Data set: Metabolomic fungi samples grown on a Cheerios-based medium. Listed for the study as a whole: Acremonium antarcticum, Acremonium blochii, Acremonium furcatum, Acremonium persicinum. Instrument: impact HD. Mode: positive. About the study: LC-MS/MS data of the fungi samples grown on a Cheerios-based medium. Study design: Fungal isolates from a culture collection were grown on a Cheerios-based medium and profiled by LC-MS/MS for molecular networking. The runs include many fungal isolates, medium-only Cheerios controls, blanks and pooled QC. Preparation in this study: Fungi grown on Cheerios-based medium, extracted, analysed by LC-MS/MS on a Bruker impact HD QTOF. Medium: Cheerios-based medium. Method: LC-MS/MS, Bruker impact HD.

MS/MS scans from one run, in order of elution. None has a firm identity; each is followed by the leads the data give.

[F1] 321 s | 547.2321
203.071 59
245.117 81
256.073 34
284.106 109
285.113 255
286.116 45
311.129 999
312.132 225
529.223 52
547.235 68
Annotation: Best ion formula, uncertain: C30H36NaO8+. Estimated probability 0.59.
Peaks: 547.235 C30H36NaO8+ (precursor) | 529.223 C30H34NaO7+ loss of H2O | 285.113 C15H18NaO4+ | 284.106 C17H16O4+• | 245.117 C13H18NaO3+ | 203.071 C12H11O3+

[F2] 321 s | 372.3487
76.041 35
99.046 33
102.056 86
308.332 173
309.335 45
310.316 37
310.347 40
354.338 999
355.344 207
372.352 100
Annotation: C22H46NO3+; most likely C22H45NO3 as [M+H]+. No structure assigned. Estimated probability 0.74.
Peaks: 372.352 C22H46NO3+ (precursor) | 354.338 C22H44NO2+ loss of H2O | 308.332 C21H42N+ loss of CH2O2 + H2O | 102.056 C4H8NO2+

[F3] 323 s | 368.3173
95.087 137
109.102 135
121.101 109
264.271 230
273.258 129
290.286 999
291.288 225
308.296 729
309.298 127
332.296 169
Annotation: C22H42NO3+; most likely C22H41NO3 as [M+H]+. No structure assigned. Estimated probability 0.88.
Peaks: 332.296 C22H38NO+ loss of 2 H2O | 308.296 C20H38NO+ loss of C2H4O2 | 290.286 C20H36N+ loss of C2H6O3 | 264.271 C18H34N+ | 109.102 C8H13+ | 95.087 C7H11+

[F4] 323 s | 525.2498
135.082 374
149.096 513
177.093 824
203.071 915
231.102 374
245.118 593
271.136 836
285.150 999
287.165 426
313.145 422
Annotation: Best ion formula, uncertain: C30H37O8+. Estimated probability 0.80.
Peaks: 313.145 C19H21O4+ | 287.165 C18H23O3+ | 285.150 C18H21O3+ | 271.136 C17H19O3+ | 245.118 C15H17O3+ | 231.102 C14H15O3+ | 203.071 C12H11O3+ | 177.093 C11H13O2+ | 149.096 C10H13O+ | 135.082 C9H11O+

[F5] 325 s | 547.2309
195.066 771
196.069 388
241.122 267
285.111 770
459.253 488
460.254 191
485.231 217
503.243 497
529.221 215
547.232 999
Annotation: Best ion formula, uncertain: C30H36NaO8+. Another ion of the same compound would help confirm this. Estimated probability 0.76.
Peaks: 547.232 C30H36NaO8+ (precursor) | 529.221 C30H34NaO7+ loss of H2O | 503.243 C29H36NaO6+ loss of CO2 | 485.231 C29H34NaO5+ loss of CH2O3 | 459.253 C28H36NaO4+ loss of C2O4 | 285.111 C15H18NaO4+ | 241.122 C14H18NaO2+ | 195.066 C10H11O4+

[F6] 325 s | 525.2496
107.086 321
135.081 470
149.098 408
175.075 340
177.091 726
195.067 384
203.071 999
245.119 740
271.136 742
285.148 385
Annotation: Best ion formula, uncertain: C30H37O8+. Estimated probability 0.80.
Peaks: 271.136 C17H19O3+ | 245.119 C15H17O3+ | 203.071 C12H11O3+ | 195.067 C10H11O4+ | 135.081 C9H11O+ | 107.086 C8H11+

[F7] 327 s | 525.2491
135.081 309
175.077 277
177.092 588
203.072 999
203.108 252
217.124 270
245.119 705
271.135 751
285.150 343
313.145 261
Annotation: Best ion formula, uncertain: C30H37O8+. Estimated probability 0.80.
Peaks: 313.145 C19H21O4+ | 285.150 C18H21O3+ | 271.135 C17H19O3+ | 245.119 C15H17O3+ | 217.124 C14H17O2+ | 203.108 C13H15O2+ | 203.072 C12H11O3+ | 177.092 C11H13O2+ | 175.077 C11H11O2+ | 135.081 C9H11O+

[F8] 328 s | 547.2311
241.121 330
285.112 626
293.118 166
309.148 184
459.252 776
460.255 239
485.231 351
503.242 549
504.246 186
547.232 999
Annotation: Best ion formula, uncertain: C30H36NaO8+. Another ion of the same compound would help confirm this. Estimated probability 0.74.
Peaks: 547.232 C30H36NaO8+ (precursor) | 503.242 C29H36NaO6+ loss of CO2 | 485.231 C29H34NaO5+ loss of CH2O3 | 459.252 C28H36NaO4+ loss of C2O4 | 309.148 C18H22NaO3+ | 293.118 C17H18NaO3+ | 285.112 C15H18NaO4+ | 241.121 C14H18NaO2+

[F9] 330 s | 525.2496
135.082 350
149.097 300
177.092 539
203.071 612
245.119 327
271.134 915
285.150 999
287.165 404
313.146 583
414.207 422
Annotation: Best ion formula, uncertain: C30H37O8+. Estimated probability 0.80.
Peaks: 414.207 C24H30O6+• | 313.146 C19H21O4+ | 287.165 C18H23O3+ | 285.150 C18H21O3+ | 271.134 C17H19O3+ | 245.119 C15H17O3+ | 203.071 C12H11O3+ | 177.092 C11H13O2+ | 149.097 C10H13O+ | 135.082 C9H11O+

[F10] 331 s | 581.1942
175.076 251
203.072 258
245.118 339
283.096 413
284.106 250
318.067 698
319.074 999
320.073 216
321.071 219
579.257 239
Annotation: Candidate ion formulas, none certain: C25H33N4O10S+ 0.14. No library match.

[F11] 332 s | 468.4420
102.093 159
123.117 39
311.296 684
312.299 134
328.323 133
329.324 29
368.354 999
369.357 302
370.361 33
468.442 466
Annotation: [M+H]+ of C29H57NO3; a weak lead is CCCCCCCCCCCCCCCCCC(=O)OCCN1C(C)(C)CC(O)CC1(C)C or something close to it. Estimated probability 0.63.
Possible structures for C29H57NO3 [M+H]+ (probability): CCCCCCCCCCCCCCCCCC(=O)OCCN1C(C)(C)CC(O)CC1(C)C (63%) | other (37%)
Peaks: 468.442 C29H58NO3+ (precursor) | 368.354 C23H46NO2+ | 328.323 C20H42NO2+ | 311.296 C20H39O2+ | 102.093 C5H12NO+

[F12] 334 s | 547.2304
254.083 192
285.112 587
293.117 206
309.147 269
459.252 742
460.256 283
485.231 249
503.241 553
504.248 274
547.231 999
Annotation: Best ion formula, uncertain: C30H36NaO8+. Another ion of the same compound would help confirm this. Estimated probability 0.56.
Peaks: 547.231 C30H36NaO8+ (precursor) | 485.231 C29H34NaO5+ loss of CH2O3 | 459.252 C28H36NaO4+ loss of C2O4 | 293.117 C17H18NaO3+ | 285.112 C15H18NaO4+

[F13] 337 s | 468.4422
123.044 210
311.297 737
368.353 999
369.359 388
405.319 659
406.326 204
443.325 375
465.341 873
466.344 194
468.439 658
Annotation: Formula: undetermined. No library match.

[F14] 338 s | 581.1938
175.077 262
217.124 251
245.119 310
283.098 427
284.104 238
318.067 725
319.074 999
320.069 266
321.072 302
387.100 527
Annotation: Candidate ion formulas, none certain: C25H33N4O10S+ 0.20. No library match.

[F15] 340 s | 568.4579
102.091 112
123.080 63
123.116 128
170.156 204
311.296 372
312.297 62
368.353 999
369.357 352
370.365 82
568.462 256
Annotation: Best ion formula, uncertain: C33H62NO6+. This scan alone may not settle the call.

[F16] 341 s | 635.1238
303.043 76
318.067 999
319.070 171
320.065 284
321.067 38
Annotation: Possibly a dimer of the ion at 318.067. Candidate ion formulas, none certain: C23H27N2O19+ 0.17. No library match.

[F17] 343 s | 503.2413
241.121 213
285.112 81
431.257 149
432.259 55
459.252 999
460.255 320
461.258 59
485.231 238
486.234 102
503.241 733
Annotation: Precursor loses H2O to 485.231, CO2 to 459.252. Formula: undetermined. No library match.

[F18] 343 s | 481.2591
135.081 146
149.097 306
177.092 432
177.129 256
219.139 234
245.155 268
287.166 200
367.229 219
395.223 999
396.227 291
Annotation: Candidate ion formulas, none certain: C29H37O6+ 0.24. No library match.

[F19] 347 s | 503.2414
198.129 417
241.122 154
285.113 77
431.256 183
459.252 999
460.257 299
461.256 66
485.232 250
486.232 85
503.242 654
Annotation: Precursor loses H2O to 485.232, CO2 to 459.252. Formula: undetermined. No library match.

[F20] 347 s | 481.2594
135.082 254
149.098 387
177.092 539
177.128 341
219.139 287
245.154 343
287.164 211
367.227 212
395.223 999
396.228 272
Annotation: By mass alone: 149.098 C10H13O+, 135.082 C9H11O+. Formula: undetermined. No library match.

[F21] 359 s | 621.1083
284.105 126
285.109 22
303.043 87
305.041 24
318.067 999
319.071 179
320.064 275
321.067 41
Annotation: Candidate ion formulas, none certain: C23H29N2O14S2+ 0.14. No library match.

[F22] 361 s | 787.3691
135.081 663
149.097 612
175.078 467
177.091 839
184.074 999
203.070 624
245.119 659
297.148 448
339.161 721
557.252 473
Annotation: By mass alone: 149.097 C10H13O+. Formula: undetermined. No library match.

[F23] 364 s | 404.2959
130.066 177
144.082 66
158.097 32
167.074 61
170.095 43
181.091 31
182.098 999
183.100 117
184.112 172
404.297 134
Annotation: C28H38NO+; most likely C28H37NO as [M+H]+. No structure assigned. Estimated probability 0.89.
Possible structures for C28H37NO [M+H]+ (probability): CC(C)(O)C1CC=C2C(CCC3(C)C2CCC2Cc4c([nH]c5ccccc45)C23C)C1 (9%) | CC(C)=CC1CC2(C)C(CCC3(C)C2CCC2Cc4c([nH]c5ccccc45)C23C)O1 (4%) | other (87%)
Peaks: 404.297 C28H38NO+ (precursor) | 182.098 C13H12N+ | 144.082 C10H10N+ | 130.066 C9H8N+

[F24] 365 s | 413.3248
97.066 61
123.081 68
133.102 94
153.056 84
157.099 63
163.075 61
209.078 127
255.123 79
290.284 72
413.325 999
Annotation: By mass alone: 153.056 C8H9O3+, 133.102 C10H13+, 97.066 C6H9O+. Formula: undetermined. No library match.

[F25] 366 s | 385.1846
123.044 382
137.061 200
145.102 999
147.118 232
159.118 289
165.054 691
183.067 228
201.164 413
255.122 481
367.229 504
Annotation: C19H29O8+; most likely C19H28O8 as [M+H]+. No structure assigned.

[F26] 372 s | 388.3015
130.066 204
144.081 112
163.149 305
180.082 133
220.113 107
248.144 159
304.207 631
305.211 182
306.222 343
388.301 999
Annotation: C28H38N+; most likely C28H37N as [M+H]+. No structure assigned. Estimated probability 0.82.
Peaks: 388.301 C28H38N+ (precursor) | 304.207 C22H26N+ loss of C6H12 | 248.144 C18H18N+ | 220.113 C16H14N+ | 180.082 C13H10N+ | 163.149 C12H19+ | 144.081 C10H10N+ | 130.066 C9H8N+

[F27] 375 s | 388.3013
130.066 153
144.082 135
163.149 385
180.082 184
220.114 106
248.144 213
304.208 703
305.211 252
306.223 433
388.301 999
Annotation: C28H38N+; most likely C28H37N as [M+H]+. No structure assigned. Estimated probability 0.82.
Peaks: 388.301 C28H38N+ (precursor) | 306.223 C22H28N+ loss of C6H10 | 304.208 C22H26N+ loss of C6H12 | 248.144 C18H18N+ | 220.114 C16H14N+ | 180.082 C13H10N+ | 163.149 C12H19+ | 144.082 C10H10N+ | 130.066 C9H8N+

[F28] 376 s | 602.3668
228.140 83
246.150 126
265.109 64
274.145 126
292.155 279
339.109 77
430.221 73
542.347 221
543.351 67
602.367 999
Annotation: Best ion formula, uncertain: C32H53NNaO8+. Estimated probability 0.63.
Peaks: 602.367 C32H53NNaO8+ (precursor) | 542.347 C30H49NNaO6+ loss of C2H4O2 | 430.221 C22H33NNaO6+ | 274.145 C16H20NO3+ | 265.109 C14H17O5+ | 246.150 C15H20NO2+ | 228.140 C15H18NO+

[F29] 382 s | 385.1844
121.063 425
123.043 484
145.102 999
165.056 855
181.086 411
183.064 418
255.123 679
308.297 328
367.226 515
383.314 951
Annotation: C19H29O8+; most likely C19H28O8 as [M+H]+. No structure assigned.

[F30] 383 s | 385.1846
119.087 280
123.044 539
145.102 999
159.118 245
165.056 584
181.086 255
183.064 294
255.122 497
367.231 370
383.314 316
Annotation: C19H29O8+; most likely C19H28O8 as [M+H]+. No structure assigned.

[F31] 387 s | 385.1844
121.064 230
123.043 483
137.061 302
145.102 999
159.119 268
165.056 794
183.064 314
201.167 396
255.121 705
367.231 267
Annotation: C19H29O8+; most likely C19H28O8 as [M+H]+. No structure assigned.

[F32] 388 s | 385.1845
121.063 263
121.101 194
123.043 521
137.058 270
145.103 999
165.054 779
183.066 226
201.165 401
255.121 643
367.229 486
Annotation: C19H29O8+; most likely C19H28O8 as [M+H]+. No structure assigned.

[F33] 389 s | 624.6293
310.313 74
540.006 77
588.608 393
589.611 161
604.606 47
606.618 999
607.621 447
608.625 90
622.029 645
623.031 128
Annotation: Precursor loses H2O to 606.618, 2 H2O to 588.608. Formula: undetermined. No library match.

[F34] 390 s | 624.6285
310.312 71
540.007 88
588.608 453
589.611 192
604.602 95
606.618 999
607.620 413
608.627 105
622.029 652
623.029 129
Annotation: Precursor loses H2O to 606.618, 2 H2O to 588.608. Formula: undetermined. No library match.
